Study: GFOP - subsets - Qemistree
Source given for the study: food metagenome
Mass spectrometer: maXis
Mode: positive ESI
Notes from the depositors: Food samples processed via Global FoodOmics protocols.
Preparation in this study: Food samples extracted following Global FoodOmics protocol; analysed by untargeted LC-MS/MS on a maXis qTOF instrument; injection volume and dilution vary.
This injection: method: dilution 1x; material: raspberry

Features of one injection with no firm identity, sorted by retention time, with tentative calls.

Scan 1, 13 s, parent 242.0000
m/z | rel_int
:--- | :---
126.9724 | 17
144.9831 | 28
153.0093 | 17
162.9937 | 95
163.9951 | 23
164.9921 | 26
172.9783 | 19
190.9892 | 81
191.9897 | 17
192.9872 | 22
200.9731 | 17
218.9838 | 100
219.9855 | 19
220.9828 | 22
Likely inorganic or metal-containing ion. A better scan would help confirm this. Estimated probability 0.78.

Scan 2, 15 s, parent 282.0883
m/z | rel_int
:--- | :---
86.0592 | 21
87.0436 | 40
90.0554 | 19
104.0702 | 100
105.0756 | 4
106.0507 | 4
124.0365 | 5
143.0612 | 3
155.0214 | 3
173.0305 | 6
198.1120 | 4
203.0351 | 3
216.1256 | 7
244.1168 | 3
Fragments with one fitting formula: 104.0702 C4H10NO2+, 90.0554 C3H8NO2+, 87.0436 C4H7O2+. Candidate ion formulas, none certain: C15H12N3O3+, score 0.13. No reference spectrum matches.

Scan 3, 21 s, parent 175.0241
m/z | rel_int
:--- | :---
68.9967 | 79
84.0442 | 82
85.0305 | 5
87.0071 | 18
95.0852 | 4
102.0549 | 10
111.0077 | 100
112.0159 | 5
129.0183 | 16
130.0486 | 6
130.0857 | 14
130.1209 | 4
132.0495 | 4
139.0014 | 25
The ion is C6H7O6+. A better scan would help confirm this. Estimated probability 0.96.
Assigned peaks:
m/z 68.9967 C3HO2+ (loss of C3H6O4)
m/z 87.0071 C3H3O3+ (loss of C3H4O3)
m/z 111.0077 C5H3O3+ (loss of CH2O2 + H2O)
m/z 129.0183 C5H5O4+ (loss of CH2O2)
Ranked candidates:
Citric acid, O=C(O)CC(O)(CC(=O)O)C(=O)O as [M+H-H2O]+ (0.30)
3,4-dihydroxyhexa-2,4-dienedioic acid, O=C(O)C=C(O)C(O)=CC(=O)O as [M+H]+ (0.19)
Aconitic acid, O=C(O)C=C(CC(=O)O)C(=O)O as [M+H]+ (0.08)
2,4-dioxohexanedioic acid, O=C(O)CC(=O)CC(=O)C(=O)O as [M+H]+ (in silico) (0.03)
none of these (0.40)

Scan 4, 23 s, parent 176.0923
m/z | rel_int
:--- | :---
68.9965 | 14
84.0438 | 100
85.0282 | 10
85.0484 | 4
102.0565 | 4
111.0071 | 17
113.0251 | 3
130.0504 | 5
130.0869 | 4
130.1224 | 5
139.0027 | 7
Tentatively Poly(gamma-ethyl L-glutamate), CCOC(=O)CCC(N)C(=O)O (C7H13NO4, [M+H]+). Likely class: Carboxylic acids and derivatives. Estimated probability 0.68.
Assigned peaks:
m/z 68.9965 C3HO2+ (loss of C4H13NO2)
m/z 84.0438 C4H6NO+ (loss of C3H8O3)
m/z 85.0282 C4H5O2+ (loss of C3H9NO2)
m/z 130.0504 C5H8NO3+ (loss of C2H6O)
m/z 130.0869 C6H12NO2+ (loss of CH2O2)
Ranked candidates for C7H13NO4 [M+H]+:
Poly(gamma-ethyl L-glutamate), CCOC(=O)CCC(N)C(=O)O (0.68)
4-amino-5-ethoxy-5-oxopentanoic acid, CCOC(=O)C(N)CCC(=O)O (0.05)
none of these (0.27)

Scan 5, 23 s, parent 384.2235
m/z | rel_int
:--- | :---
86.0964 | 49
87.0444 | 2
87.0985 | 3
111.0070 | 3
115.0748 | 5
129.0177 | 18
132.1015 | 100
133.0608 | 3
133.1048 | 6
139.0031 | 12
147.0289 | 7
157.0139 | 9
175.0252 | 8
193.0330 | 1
Candidate ion formulas, none certain: C16H34NO9+, score 0.61. Under C16H34NO9+: assigned ions: 157.0139 C6H5O5+, 147.0289 C5H7O5+, 129.0177 C5H5O4+, 115.0748 C6H11O2+. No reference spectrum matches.

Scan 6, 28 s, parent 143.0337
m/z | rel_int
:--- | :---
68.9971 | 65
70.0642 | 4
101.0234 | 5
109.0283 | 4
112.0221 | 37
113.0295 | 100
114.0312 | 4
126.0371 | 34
Tentative composition C6H7O4+. Another ion of the same compound would help confirm this. Much of the strong signal is not assigned to this ion.

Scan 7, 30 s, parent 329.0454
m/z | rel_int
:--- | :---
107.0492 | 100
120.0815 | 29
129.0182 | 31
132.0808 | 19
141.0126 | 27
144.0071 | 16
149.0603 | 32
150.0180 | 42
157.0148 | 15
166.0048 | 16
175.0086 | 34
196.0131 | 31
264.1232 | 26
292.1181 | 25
Fragments with one fitting formula: 132.0808 C9H10N+, 129.0182 C5H5O4+, 107.0492 C7H7O+. Formula: undetermined. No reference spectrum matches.

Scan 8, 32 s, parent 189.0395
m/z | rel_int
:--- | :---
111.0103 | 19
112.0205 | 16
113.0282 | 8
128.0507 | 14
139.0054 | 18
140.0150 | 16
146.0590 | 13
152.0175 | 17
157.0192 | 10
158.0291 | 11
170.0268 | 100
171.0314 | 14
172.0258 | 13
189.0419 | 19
The ion is C7H9O6+. A better scan would help confirm this.

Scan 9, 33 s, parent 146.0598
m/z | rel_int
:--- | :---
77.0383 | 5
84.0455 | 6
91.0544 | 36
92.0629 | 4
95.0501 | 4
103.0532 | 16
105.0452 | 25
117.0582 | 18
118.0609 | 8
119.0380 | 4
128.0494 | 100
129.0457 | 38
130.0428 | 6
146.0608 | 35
The ion is C9H8NO+. Likely class: Isoquinolines and derivatives. A better scan would help confirm this. Estimated probability 0.97.
Assigned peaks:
m/z 77.0383 C6H5+ (loss of C3H3NO)
m/z 91.0544 C7H7+ (loss of C2HNO)
m/z 117.0582 C8H7N+•
m/z 128.0494 C9H6N+ (loss of H2O)
m/z 146.0608 precursor

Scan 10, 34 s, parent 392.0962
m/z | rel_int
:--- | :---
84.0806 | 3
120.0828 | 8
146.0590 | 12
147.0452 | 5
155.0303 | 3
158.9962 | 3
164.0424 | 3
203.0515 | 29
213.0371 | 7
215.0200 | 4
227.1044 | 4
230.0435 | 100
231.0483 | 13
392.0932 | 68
Ion C16H19NNaO9+, likely [M+Na]+ of C16H19NO9; structure open.

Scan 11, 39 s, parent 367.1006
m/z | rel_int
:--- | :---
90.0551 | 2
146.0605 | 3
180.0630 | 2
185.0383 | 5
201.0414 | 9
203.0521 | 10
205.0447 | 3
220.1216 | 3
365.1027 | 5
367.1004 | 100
Tentative composition C15H20NaO9+. Another ion of the same compound would help confirm this.

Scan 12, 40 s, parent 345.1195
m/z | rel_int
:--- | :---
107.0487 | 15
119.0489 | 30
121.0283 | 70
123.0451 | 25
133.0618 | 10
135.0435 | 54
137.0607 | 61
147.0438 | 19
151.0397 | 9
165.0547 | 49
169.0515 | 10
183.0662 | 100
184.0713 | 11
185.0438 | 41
Tentative composition C15H21O9+. Estimated probability 0.85.
Assigned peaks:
m/z 107.0487 C7H7O+
m/z 119.0489 C8H7O+
m/z 121.0283 C7H5O2+
m/z 135.0435 C8H7O2+
m/z 137.0607 C8H9O2+
m/z 147.0438 C9H7O2+ (loss of C6H14O7)
m/z 151.0397 C8H7O3+ (loss of C7H14O6)
m/z 165.0547 C9H9O3+ (loss of C6H12O6)
m/z 183.0662 C9H11O4+ (loss of C6H10O5)
m/z 185.0438 C8H9O5+ (loss of C7H12O4)
Ranked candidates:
O=C(CC(O)OC1OC(CO)C(O)C(O)C1O)c1ccc(O)cc1 as [M+H]+ (0.08)
catalpol, OCC1OC(OC2OC=CC3C(O)C4OC4(CO)C23)C(O)C(O)C1O as [M+H-H2O]+ (0.06)
none of these (0.86)

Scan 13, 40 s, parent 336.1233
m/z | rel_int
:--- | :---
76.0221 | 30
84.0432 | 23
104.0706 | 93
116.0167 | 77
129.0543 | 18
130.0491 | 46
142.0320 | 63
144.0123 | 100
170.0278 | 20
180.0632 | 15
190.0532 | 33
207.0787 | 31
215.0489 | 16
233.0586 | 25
[M+H]+ of C12H21N3O6S; probably Glutathione ethyl ester, CCOC(=O)CNC(=O)C(CS)NC(=O)CCC(N)C(=O)O or a near isomer. Likely class: Carboxylic acids and derivatives. Estimated probability 0.77.
Assigned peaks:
m/z 76.0221 C2H6NS+
m/z 104.0706 C4H10NO2+
m/z 116.0167 C4H6NOS+
m/z 129.0543 C6H9O3+
m/z 130.0491 C5H8NO3+
m/z 142.0320 C6H8NOS+ (loss of C6H14N2O5)
m/z 144.0123 C5H6NO2S+ (loss of C7H16N2O4)
m/z 170.0278 C7H8NO2S+ (loss of C5H14N2O4)
m/z 190.0532 C7H12NO3S+ (loss of C5H10N2O3)
m/z 215.0489 C8H11N2O3S+ (loss of C4H11NO3)
m/z 233.0586 C8H13N2O4S+ (loss of C4H9NO2)
Ranked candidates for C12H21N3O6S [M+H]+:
Glutathione ethyl ester, CCOC(=O)CNC(=O)C(CS)NC(=O)CCC(N)C(=O)O (0.77)
none of these (0.23)

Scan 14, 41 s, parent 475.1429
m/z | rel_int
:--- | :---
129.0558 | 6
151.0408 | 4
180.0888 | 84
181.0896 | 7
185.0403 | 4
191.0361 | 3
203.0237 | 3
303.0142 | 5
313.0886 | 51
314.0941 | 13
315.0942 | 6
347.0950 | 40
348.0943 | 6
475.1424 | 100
The ion is C18H28NaO13+. A better scan would help confirm this.

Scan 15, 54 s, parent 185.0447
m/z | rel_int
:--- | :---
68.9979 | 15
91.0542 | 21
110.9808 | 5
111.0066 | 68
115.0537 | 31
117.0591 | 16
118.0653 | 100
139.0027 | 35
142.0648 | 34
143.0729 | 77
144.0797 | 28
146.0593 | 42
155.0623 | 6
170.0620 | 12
The ion is C8H9O5+. A better scan would help confirm this. Much of the strong signal is not assigned to this ion.

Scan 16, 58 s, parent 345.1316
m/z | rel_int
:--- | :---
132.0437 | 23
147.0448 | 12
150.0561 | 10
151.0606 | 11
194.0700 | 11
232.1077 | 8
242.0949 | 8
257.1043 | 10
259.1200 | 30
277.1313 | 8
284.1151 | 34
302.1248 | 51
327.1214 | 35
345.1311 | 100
Losses from the precursor: H2O to 327.1214, HNCO to 302.1248. Formula: undetermined. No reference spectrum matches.

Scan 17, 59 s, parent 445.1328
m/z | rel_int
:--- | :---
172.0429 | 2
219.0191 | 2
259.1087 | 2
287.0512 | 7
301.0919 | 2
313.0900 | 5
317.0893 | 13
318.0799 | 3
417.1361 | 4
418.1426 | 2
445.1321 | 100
The ion is C17H26NaO12+. A better scan would help confirm this.

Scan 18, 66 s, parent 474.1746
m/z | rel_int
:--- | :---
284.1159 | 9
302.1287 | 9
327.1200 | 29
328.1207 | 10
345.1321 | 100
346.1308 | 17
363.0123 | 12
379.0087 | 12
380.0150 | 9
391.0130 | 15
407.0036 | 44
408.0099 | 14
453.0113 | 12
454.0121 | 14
[M+H]+ of C20H23N7O7; a weak lead is Folinic acid, Nc1nc(=O)c2c([nH]1)NCC(CNc1ccc(C(=O)NC(CCC(=O)O)C(=O)O)cc1)N2C=O or something close to it. Estimated probability 0.52.
Assigned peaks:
m/z 346.1308 C19H16N5O2+ (loss of CH8N2O5)
Ranked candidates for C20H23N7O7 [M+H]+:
Folinic acid, Nc1nc(=O)c2c([nH]1)NCC(CNc1ccc(C(=O)NC(CCC(=O)O)C(=O)O)cc1)N2C=O (0.40)
10-Formyltetrahydrofolate, Nc1nc2c(c(=O)[nH]1)NC(CN(C=O)c1ccc(C(=O)NC(CCC(=O)O)C(=O)O)cc1)CN2 (0.10)
CN1C(=O)c2nc(N)nc(=O)n2CC1CNc1ccc(C(=O)NC(CCC(=O)O)C(=O)O)cc1 (0.06)
Nc1nc(O)c2c(n1)NC(CNc1ccc(C(=O)NC(CCC(=O)O)C(=O)O)cc1)CN2C=O (0.04)
none of these (0.40)

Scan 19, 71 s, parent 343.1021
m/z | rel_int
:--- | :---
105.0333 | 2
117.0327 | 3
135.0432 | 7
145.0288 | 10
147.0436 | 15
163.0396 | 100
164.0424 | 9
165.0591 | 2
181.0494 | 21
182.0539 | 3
[M+H]+ of C15H18O9; a weak lead is Caffeic acid hexoside, O=C(C=Cc1ccc(O)c(O)c1)OC1OC(CO)C(O)C(O)C1O or something close to it. Likely class: Cinnamic acids and derivatives. Estimated probability 0.60.
Assigned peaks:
m/z 135.0432 C8H7O2+
m/z 145.0288 C9H5O2+ (loss of C6H14O7)
m/z 147.0436 C9H7O2+ (loss of C6H12O7)
m/z 163.0396 C9H7O3+ (loss of C6H12O6)
m/z 181.0494 C9H9O4+ (loss of C6H10O5)
Ranked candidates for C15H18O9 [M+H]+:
Caffeic acid hexoside, O=C(C=Cc1ccc(O)c(O)c1)OC1OC(CO)C(O)C(O)C1O (0.60)
Caffeic acid 3-glucoside, O=C(O)C=Cc1ccc(O)c(OC2OC(CO)C(O)C(O)C2O)c1 (0.04)
none of these (0.36)

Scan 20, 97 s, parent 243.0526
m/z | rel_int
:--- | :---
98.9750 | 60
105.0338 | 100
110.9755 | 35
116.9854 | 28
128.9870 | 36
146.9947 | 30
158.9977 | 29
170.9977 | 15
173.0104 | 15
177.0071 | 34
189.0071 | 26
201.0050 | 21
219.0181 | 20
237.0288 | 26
Likely calcium adduct ion: CaC7H13N3O4+. Estimated probability 0.53.

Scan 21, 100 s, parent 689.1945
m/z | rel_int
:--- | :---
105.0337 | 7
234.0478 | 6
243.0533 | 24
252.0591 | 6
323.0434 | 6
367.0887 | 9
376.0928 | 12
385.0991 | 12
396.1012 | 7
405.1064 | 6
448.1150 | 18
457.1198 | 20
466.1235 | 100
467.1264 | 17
Candidate ion formulas, none certain: C30H33N4O15+, score 0.15. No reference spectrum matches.

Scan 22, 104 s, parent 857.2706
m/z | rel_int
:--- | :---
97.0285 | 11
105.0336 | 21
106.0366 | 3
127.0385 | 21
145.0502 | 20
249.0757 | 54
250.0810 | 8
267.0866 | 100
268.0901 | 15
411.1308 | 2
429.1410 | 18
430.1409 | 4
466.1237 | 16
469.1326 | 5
Tentative composition C38H49O22+. Estimated probability 0.77.
Assigned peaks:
m/z 97.0285 C5H5O2+
m/z 105.0336 C7H5O+
m/z 127.0385 C6H7O3+
m/z 145.0502 C6H9O4+
m/z 249.0757 C13H13O5+
m/z 267.0866 C13H15O6+
m/z 469.1326 C21H25O12+

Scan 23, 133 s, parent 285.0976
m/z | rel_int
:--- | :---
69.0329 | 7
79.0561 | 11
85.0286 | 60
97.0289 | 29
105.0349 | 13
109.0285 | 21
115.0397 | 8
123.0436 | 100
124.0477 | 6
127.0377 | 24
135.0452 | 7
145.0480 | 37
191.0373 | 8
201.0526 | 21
[M+H]+ of C13H16O7; probably Benzoyl-beta-D-glucoside, O=C(OC1OC(CO)C(O)C(O)C1O)c1ccccc1 or a near isomer. Likely class: Organooxygen compounds. Estimated probability 0.73.
Assigned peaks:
m/z 69.0329 C4H5O+
m/z 85.0286 C4H5O2+
m/z 97.0289 C5H5O2+ (loss of C8H12O5)
m/z 109.0285 C6H5O2+ (loss of C7H12O5)
m/z 115.0397 C5H7O3+ (loss of C8H10O4)
m/z 123.0436 C7H7O2+ (loss of C6H10O5)
Ranked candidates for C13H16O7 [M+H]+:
Benzoyl-beta-D-glucoside, O=C(OC1OC(CO)C(O)C(O)C1O)c1ccccc1 (0.73)
none of these (0.27)

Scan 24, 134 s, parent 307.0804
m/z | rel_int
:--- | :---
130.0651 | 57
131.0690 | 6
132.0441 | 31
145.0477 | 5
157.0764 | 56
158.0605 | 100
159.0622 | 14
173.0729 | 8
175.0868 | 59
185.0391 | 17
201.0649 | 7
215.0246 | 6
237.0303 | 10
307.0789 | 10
The ion is C13H16NaO7+. Another ion of the same compound would help confirm this. Much of the strong signal is not assigned to this ion.

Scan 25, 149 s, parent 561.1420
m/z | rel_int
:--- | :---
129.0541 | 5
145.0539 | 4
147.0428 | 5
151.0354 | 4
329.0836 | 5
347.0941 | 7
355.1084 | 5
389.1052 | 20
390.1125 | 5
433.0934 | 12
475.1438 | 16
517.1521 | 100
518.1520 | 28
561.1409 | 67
Tentative composition C21H30NaO16+. Estimated probability 0.59.
Assigned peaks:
m/z 129.0541 C6H9O3+
m/z 329.0836 C12H18NaO9+
m/z 347.0941 C12H20NaO10+
m/z 389.1052 C14H22NaO11+ (loss of C7H8O5)
m/z 517.1521 C20H30NaO14+ (loss of CO2)
m/z 561.1409 precursor

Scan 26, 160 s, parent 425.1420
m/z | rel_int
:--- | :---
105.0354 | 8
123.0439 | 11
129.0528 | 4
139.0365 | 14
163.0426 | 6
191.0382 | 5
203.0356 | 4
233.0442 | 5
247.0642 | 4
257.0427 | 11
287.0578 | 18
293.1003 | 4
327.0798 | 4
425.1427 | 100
Losses from the precursor: C5H8O4 to 293.1003. Fragments with one fitting formula: 123.0439 C7H7O2+. Formula: undetermined. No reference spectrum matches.

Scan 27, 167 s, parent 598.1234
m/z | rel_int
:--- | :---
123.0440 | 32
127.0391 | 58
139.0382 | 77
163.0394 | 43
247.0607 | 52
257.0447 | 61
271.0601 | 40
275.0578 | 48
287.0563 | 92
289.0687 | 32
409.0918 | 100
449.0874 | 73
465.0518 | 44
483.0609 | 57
Fragments with one fitting formula: 127.0391 C6H7O3+, 123.0440 C7H7O2+. Formula: undetermined. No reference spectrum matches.

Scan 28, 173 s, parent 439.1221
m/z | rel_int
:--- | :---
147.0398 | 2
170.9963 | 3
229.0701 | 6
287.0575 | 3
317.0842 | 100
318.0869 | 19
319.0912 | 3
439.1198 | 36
[M+Na]+ of C18H24O11; a weak lead is O=C(OC1OC(COC2OCC(O)C(O)C2O)C(O)C(O)C1O)c1ccccc1 or something close to it. Likely class: Organooxygen compounds. Estimated probability 0.51.
Assigned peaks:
m/z 229.0701 C10H13O6+
m/z 317.0842 C11H18NaO9+ (loss of C7H6O2)
m/z 439.1198 precursor
Ranked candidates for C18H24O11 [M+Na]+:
O=C(OC1OC(COC2OCC(O)C(O)C2O)C(O)C(O)C1O)c1ccccc1 (0.31)
Paeonicluside, O=Cc1ccccc1OC1OC(COC2OCC(O)C(O)C2O)C(O)C(O)C1O (0.05)
O=C(OC1OC(COC2OCC(O)(CO)C2O)C(O)C(O)C1O)c1ccccc1 (in silico) (0.04)
none of these (0.60)

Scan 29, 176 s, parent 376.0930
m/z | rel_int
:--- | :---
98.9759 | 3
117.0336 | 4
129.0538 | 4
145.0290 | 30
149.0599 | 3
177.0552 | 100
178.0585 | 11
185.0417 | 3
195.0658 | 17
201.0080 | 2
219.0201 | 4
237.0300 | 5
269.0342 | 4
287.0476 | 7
Candidate ion formulas, none certain: C20H14N3O5+, score 0.50. Under C20H14N3O5+: assigned ions: 177.0552 C10H9O3+, 145.0290 C9H5O2+, 117.0336 C8H5O+. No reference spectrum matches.
